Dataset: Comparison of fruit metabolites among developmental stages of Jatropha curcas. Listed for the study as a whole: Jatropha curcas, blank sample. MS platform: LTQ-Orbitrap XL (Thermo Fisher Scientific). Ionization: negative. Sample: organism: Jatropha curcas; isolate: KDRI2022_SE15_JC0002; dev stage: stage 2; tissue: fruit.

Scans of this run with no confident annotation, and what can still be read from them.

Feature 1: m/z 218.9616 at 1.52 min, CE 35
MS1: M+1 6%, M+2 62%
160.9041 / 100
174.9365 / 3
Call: The ion is C8H5Cl2O3-. A better scan would help confirm this. Some main peaks are unassigned, so the spectrum may be mixed.

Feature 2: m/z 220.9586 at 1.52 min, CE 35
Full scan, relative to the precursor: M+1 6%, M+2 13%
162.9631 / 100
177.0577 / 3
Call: The ion is C8H5Cl2O3-. The selected precursor is its M+2 isotope peak.

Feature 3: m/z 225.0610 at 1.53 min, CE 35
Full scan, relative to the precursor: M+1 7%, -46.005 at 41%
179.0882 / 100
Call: Ion formula probably C7H13O8-. A better scan would help confirm this. Some main peaks are unassigned, so the spectrum may be mixed.
